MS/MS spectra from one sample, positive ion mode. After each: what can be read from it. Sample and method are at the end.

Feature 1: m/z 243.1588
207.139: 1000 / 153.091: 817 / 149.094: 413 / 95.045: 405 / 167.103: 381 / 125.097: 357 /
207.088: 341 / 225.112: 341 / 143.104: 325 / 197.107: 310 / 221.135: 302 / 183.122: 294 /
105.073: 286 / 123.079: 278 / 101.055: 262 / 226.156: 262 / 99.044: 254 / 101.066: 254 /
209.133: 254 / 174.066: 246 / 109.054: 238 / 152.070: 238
Mass differences fit 2 H2O to 207.139. No formula scored well. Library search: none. Retention 2.5 min.

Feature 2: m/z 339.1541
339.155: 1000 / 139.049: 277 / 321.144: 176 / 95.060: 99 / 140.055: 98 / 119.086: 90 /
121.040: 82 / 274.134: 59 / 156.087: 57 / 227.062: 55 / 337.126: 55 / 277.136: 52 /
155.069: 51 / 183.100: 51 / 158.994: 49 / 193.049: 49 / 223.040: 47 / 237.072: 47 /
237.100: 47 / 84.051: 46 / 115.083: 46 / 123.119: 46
Mass differences fit H2O to 321.144. Fragments with one fitting formula: 123.119 C9H15+. No formula scored well. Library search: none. Retention 2.5 min.

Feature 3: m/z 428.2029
184.075: 1000 / 428.205: 521 = C17H35NO9P+ precursor / 265.142: 269 = C15H21O4+ / 184.041: 91 = C11H6NO2+ / 215.138: 83 / 167.106: 64 = C10H15O2+ /
256.943: 63 / 124.998: 61 / 367.187: 58 = C16H32O7P+ (CH3NO2 lost) / 185.082: 55 = C9H13O4+ / 207.103: 55 = C12H15O3+ / 226.150: 55 /
266.150: 55 = C11H25NO4P+ / 273.165: 55 / 426.247: 55 / 345.687: 54 / 256.184: 53 / 209.121: 51 /
407.183: 51 / 380.700: 50 / 283.166: 48 = C12H28O5P+ / 304.143: 48
A weak lead: LPC 9:1;O2, C17H34NO9P, [M+H]+. This scan alone may not settle the call. Retention 2.5 min.

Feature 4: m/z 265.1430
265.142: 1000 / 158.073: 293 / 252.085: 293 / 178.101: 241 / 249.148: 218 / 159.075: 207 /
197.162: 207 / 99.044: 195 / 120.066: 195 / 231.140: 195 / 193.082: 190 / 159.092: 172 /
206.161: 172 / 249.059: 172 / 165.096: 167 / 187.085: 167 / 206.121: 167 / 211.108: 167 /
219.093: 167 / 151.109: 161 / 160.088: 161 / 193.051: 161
Ion formula probably C15H21O4+. Much of the strong signal is not assigned to this ion. Retention 2.5 min.

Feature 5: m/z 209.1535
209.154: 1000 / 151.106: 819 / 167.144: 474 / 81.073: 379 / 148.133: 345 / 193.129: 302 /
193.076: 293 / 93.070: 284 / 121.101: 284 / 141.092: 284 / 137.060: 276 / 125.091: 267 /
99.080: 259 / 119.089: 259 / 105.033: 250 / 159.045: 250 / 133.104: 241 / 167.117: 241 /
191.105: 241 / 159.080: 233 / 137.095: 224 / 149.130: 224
Ion formula probably C13H21O2+. Much of the strong signal is not assigned to this ion. Retention 2.6 min.

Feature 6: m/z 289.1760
246.170: 1000 = C12H24NO4+ (HNCO lost) / 174.076: 844 = C7H12NO4+ / 271.166: 605 = C13H23N2O4+ (H2O lost) / 154.121: 345 = C9H16NO+ / 242.176: 271 / 247.177: 211 /
289.172: 208 / 172.099: 189 / 243.175: 184 / 111.082: 166 = C7H11O+ / 128.069: 161 = C6H10NO2+ / 137.095: 151 = C9H13O+ /
144.100: 134 = C7H14NO2+ / 228.160: 131 = C12H22NO3+ (CH3NO2 lost) / 176.058: 117 / 130.053: 112 / 273.135: 112 / 143.093: 99 /
168.072: 97 / 146.084: 94 / 154.143: 92 / 174.112: 89 = C8H16NO3+
Ion formula probably C13H25N2O5+. This scan alone may not settle the call. Retention 2.6 min.
Structure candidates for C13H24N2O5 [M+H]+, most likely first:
6% CCCCC(C)(O)CC(=O)NC(CCC(N)=O)C(=O)O
4% 5-amino-2-(3-hydroxyoctanoylamino)-5-oxopentanoic acid, CCCCCC(O)CC(=O)NC(CCC(N)=O)C(=O)O (in silico)
90% something else

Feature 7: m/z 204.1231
158.118: 1000 = C8H16NO2+ (CH2O2 lost) / 204.123: 390 = C9H18NO4+ precursor / 186.110: 107 / 159.119: 88 / 132.099: 79 / 86.096: 74 = C5H12N+ /
159.100: 47 / 131.046: 25 / 169.083: 24 / 102.053: 23 / 128.061: 23 / 180.171: 22
The ion is C9H18NO4+. Class: Carboxylic acids and derivatives. This scan alone may not settle the call. Retention 2.6 min.

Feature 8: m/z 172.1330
172.132: 1000 = C9H18NO2+ precursor / 137.097: 254 = C9H13O+ (H2O + NH3 lost) / 155.107: 226 = C9H15O2+ (NH3 lost) / 109.068: 218 / 125.095: 218 = C8H13O+ (CH5NO lost) / 154.147: 131 /
86.097: 127 = C5H12N+ (C4H6O2 lost) / 111.103: 123 / 141.111: 119 / 109.097: 115 / 93.072: 111 = C7H9+ (C2H9NO2 lost) / 154.121: 103 = C9H16NO+ (H2O lost) /
159.117: 99 / 95.084: 91 = C7H11+ (C2H7NO2 lost) / 136.110: 91 / 126.126: 83 = C8H16N+ (CH2O2 lost) / 99.042: 63
C9H18NO2+; most likely C9H17NO2 as [M+H]+. No structure assigned. Retention 2.6 min.

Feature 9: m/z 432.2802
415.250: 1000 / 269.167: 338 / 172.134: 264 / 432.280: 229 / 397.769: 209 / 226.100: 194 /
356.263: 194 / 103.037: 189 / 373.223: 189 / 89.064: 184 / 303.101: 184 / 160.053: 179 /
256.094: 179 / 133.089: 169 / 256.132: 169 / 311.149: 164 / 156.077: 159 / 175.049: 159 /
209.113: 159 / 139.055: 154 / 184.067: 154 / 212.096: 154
The ion is C18H42NO10+. This scan alone may not settle the call. Retention 2.6 min.

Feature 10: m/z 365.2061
365.208: 1000 = C19H29N2O5+ precursor / 347.195: 178 = C19H27N2O4+ (H2O lost) / 125.096: 74 = C8H13O+ / 363.195: 68 / 139.051: 61 = C6H7N2O2+ / 119.088: 55 /
329.191: 51 / 121.039: 50 = C6H5N2O+ / 234.123: 50 / 348.198: 49 / 289.154: 48 = C16H21N2O3+ (C3H8O2 lost) / 151.113: 43 = C10H15O+ /
123.117: 42 = C9H15+ / 143.102: 42 / 225.091: 38 / 247.147: 37 = C14H19N2O2+ / 293.215: 35 / 101.061: 30 = C5H9O2+ /
225.132: 30 / 303.237: 30 / 133.104: 30 / 267.142: 30
Ion formula probably C19H29N2O5+. Retention 2.6 min.
Structure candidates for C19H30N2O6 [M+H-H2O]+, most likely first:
20% CC(C)(O)C1CCC(C)(C2CCC(C)(C(O)Cc3c[nH]c([N+](=O)[O-])c3)O2)O1
80% something else

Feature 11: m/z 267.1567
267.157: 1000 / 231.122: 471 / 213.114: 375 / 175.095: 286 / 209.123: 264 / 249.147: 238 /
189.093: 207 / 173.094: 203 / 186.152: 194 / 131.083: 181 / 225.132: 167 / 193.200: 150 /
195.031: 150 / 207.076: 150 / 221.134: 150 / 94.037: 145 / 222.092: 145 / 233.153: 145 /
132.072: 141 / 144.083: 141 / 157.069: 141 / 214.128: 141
Ion formula probably C15H23O4+. This scan alone may not settle the call. Retention 2.6 min.

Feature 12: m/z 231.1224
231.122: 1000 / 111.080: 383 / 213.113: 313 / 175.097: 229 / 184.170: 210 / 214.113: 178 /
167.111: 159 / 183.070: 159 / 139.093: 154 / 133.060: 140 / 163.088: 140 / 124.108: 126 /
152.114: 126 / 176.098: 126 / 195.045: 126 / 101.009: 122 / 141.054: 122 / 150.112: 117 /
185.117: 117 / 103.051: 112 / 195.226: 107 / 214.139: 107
Ion formula probably C11H19O5+. Retention 2.6 min.

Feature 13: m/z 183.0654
183.066: 1000 = C9H11O4+ precursor / 155.071: 455 = C8H11O3+ (CO lost) / 123.043: 346 = C7H7O2+ (C2H4O2 lost) / 95.050: 277 = C6H7O+ (C3H4O3 lost) / 140.047: 260 / 124.050: 115 /
165.091: 112 / 137.055: 89 / 156.109: 87 / 156.074: 81 / 173.073: 78 / 107.052: 70 /
140.105: 70 / 125.064: 67 / 153.051: 64 / 165.111: 64 / 155.034: 61 = C7H7O4+ (C2H4 lost) / 155.111: 61 /
119.082: 56 / 112.956: 53 / 153.032: 53 / 111.044: 50 = C6H7O2+ (C3H4O2 lost)
C9H11O4+; most likely C9H10O4 as [M+H]+. No structure assigned. This scan alone may not settle the call. Retention 2.6 min.
Structure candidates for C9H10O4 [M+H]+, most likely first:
26% Syringaldehyde, COc1cc(C=O)cc(OC)c1O
3% 5-hydroxy-2,4-dimethoxybenzaldehyde, COc1cc(OC)c(C=O)cc1O
3% 4-hydroxy-2,5-dimethoxybenzaldehyde, COc1cc(C=O)c(OC)cc1O
68% something else

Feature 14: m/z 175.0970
175.098: 1000 = C8H15O4+ precursor / 157.086: 272 = C8H13O3+ (H2O lost) / 111.080: 108 = C7H11O+ (CH2O2 + H2O lost) / 129.090: 46 = C7H13O2+ (CH2O2 lost) / 139.077: 31 / 83.087: 30 = C6H11+ (C2H4O4 lost) /
95.085: 29 = C7H11+ (CH4O4 lost) / 131.104: 28 / 158.088: 20 / 159.079: 20 / 156.107: 15 / 159.102: 14 /
93.069: 14 = C7H9+ (CH6O4 lost) / 99.081: 14 = C6H11O+ (C2H4O3 lost) / 166.907: 14 / 157.119: 13 / 157.042: 11 / 112.091: 10 /
140.086: 10 / 107.857: 10 / 130.089: 10 / 151.001: 9
Likely Suberic acid, O=C(O)CCCCCCC(=O)O (C8H14O4, [M+H]+). Class: Fatty Acyls. Retention 2.7 min.
Structure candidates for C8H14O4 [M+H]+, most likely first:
76% Suberic acid, O=C(O)CCCCCCC(=O)O
24% something else

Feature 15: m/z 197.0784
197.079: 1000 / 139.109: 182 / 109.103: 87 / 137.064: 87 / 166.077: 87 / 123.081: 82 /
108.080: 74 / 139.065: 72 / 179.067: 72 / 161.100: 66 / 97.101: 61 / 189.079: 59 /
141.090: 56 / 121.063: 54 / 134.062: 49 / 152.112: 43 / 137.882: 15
Ion formula probably C8H14NaO4+. This scan alone may not settle the call. Retention 2.7 min.

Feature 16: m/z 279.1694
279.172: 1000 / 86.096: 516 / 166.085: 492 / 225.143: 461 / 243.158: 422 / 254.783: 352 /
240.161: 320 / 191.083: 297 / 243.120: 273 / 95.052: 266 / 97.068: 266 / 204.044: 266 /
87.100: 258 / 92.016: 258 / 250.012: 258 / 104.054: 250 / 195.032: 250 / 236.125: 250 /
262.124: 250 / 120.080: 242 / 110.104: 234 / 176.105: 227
The ion is C15H23N2O3+. This scan alone may not settle the call. Much of the strong signal is not assigned to this ion. Retention 2.7 min.

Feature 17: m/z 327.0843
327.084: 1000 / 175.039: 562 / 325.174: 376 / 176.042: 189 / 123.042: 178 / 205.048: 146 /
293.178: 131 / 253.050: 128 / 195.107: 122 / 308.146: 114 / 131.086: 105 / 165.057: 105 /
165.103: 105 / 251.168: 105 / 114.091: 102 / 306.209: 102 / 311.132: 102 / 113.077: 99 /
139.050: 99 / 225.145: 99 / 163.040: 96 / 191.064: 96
Ion formula probably C18H15O6+. This scan alone may not settle the call. Retention 2.7 min.

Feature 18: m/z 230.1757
184.170: 1000 = C11H22NO+ (CH2O2 lost) / 230.175: 889 = C12H24NO3+ precursor / 185.175: 192 / 151.087: 117 / 139.112: 106 = C9H15O+ (C3H9NO2 lost) / 151.070: 103 /
188.064: 97 / 185.138: 95 / 177.127: 92 = C12H17O+ (2 H2O + NH3 lost) / 223.094: 92 / 211.160: 86 / 123.079: 84 = C8H11O+ /
125.066: 81 / 195.174: 81 / 193.167: 75 / 213.118: 75 / 215.132: 75 / 126.097: 72 /
154.115: 72 / 156.137: 72 = C9H18NO+ (C3H6O2 lost) / 188.122: 72 / 107.068: 70
C12H24NO3+; most likely C12H23NO3 as [M+H]+. No structure assigned. Class: Carboxylic acids and derivatives. Retention 2.7 min.

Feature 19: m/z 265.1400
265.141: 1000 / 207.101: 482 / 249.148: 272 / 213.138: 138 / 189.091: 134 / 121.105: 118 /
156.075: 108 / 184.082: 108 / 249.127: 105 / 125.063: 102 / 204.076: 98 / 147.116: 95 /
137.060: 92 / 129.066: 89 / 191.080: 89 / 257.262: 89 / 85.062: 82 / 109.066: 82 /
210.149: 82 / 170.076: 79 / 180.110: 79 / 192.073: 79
Ion formula probably C15H21O4+. This scan alone may not settle the call. Retention 2.7 min.

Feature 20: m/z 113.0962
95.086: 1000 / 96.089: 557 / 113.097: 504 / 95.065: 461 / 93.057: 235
C7H13O+; most likely C7H12O as [M+H]+. No structure assigned. Retention 2.7 min.

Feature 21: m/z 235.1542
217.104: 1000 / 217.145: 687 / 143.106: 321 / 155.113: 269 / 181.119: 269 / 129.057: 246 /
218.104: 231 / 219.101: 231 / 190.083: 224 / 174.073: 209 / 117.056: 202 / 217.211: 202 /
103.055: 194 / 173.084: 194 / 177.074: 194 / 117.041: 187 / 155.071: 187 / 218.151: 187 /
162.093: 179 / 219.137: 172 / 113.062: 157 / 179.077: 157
The ion is C11H23O5+. This scan alone may not settle the call. Much of the strong signal is not assigned to this ion. Retention 2.7 min.

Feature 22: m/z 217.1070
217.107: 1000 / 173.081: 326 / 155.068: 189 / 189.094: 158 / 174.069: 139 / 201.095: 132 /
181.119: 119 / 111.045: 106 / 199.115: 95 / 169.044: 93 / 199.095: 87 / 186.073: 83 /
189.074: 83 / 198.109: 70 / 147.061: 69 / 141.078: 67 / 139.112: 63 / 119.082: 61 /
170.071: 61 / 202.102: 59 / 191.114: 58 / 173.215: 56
Ion formula probably C9H14N4NaO+. This scan alone may not settle the call. Retention 2.7 min.

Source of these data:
Sample origin: Homo sapiens
MS platform: maXis
Method: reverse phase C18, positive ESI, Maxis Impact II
Clinical group: healthy
Material: skin swab, lower back
Time: Week 11
Study: Lululemon clothes study
Keywords: clothes, beauty
